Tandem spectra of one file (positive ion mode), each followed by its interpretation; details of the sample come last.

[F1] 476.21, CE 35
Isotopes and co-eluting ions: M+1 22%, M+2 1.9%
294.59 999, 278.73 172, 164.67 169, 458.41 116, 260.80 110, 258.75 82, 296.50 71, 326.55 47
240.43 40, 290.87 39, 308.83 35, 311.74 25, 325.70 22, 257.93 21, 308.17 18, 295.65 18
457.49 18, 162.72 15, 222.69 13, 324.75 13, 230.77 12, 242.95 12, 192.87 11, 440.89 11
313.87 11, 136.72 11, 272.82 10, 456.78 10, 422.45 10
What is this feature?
Best ion formula, uncertain: C21H34NO11+. The call may need more than this one scan. Retention time: 1141 s.

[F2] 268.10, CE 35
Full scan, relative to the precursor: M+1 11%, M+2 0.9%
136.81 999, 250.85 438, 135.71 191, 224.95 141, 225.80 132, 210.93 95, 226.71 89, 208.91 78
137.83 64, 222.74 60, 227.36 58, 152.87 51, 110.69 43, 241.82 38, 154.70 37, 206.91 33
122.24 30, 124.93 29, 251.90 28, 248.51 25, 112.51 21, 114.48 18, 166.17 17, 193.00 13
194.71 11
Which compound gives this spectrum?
Best ion formula, uncertain: C10H14N5O4+. The call may need more than this one scan. Retention time: 103 s.

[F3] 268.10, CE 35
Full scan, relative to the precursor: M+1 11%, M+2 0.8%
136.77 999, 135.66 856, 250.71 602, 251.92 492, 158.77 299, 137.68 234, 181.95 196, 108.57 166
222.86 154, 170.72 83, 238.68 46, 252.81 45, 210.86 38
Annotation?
Best ion formula, uncertain: C10H14N5O4+. The call may need more than this one scan. Retention time: 100 s.

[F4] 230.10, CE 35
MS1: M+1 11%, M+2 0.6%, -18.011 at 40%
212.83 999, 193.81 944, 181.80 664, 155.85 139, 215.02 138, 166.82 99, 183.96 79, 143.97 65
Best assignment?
Best ion formula, uncertain: C10H16NO5+. The call may need more than this one scan. Retention time: 1032 s.

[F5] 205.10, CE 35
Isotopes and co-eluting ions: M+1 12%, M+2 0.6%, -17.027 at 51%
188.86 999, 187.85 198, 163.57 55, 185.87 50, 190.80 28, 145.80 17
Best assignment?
Best ion formula, uncertain: C11H13N2O2+. The call may need more than this one scan. Retention time: 367 s.

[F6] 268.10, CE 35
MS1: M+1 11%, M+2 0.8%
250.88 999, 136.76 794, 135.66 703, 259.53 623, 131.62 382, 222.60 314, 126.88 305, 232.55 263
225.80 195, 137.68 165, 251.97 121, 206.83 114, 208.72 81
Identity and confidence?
Best ion formula, uncertain: C10H14N5O4+. The call may need more than this one scan. Retention time: 94 s.

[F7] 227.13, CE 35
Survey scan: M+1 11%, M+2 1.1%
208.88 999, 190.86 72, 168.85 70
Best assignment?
Best ion formula, uncertain: C12H19O4+. The call may need more than this one scan. Retention time: 707 s.

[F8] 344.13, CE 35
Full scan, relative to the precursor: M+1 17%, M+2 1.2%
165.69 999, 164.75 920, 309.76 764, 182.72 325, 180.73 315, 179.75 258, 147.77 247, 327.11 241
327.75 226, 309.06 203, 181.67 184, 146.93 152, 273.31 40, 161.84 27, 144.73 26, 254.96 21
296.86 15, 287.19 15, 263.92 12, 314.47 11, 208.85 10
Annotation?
Best ion formula, uncertain: C15H22NO8+. The call may need more than this one scan. Retention time: 555 s.

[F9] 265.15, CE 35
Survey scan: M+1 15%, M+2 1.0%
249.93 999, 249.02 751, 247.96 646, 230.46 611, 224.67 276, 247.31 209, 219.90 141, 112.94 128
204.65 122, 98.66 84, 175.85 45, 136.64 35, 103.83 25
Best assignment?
Best ion formula, uncertain: C14H21N2O3+. The call may need more than this one scan. Retention time: 586 s.

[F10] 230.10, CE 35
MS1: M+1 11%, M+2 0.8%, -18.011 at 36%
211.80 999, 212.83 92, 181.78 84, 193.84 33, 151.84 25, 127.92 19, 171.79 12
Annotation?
Best ion formula, uncertain: C10H16NO5+. The call may need more than this one scan. Retention time: 1075 s.

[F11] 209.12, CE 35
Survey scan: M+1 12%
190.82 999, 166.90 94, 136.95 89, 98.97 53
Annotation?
Best ion formula, uncertain: C12H17O3+. The call may need more than this one scan. Retention time: 615 s.

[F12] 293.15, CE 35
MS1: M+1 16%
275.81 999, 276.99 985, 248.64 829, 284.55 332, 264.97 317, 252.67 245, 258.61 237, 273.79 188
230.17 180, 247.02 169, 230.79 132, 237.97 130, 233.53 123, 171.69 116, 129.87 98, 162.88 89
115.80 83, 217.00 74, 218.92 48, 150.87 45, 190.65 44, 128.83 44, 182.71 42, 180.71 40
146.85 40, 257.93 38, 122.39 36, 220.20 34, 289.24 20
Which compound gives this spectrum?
Best ion formula, uncertain: C15H21N2O4+. The call may need more than this one scan. Retention time: 554 s.

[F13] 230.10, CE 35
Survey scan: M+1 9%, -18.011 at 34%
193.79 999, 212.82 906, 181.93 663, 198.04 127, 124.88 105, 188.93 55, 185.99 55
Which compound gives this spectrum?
Best ion formula, uncertain: C10H16NO5+. The call may need more than this one scan. Retention time: 1155 s.

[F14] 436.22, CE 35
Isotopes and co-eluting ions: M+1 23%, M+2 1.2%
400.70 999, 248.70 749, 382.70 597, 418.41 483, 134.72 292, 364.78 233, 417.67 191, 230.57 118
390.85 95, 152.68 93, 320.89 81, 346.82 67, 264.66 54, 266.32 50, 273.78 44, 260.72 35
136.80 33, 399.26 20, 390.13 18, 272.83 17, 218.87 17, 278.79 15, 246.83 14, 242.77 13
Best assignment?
Best ion formula, uncertain: C19H34NO10+. The call may need more than this one scan. Retention time: 1038 s.

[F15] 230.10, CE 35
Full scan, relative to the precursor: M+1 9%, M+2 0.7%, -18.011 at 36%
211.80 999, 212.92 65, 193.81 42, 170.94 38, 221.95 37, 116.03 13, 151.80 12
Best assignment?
Best ion formula, uncertain: C10H16NO5+. The call may need more than this one scan. Retention time: 1073 s.

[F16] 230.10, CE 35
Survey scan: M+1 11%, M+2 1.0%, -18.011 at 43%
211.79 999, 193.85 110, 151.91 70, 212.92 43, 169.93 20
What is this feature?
Best ion formula, uncertain: C10H16NO5+. The call may need more than this one scan. Retention time: 960 s.

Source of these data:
Source given for the study: Solanum lycopersicum
Mass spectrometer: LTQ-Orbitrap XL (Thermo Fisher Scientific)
Sample: tissue: fruit; ecotype: Micro-Tom; dev stage: stage 3 fruit; organism: Solanum lycopersicum; cultivar: Micro-Tom
Project: Comparison of tomato fruit metabolites among fruit maturation
Repository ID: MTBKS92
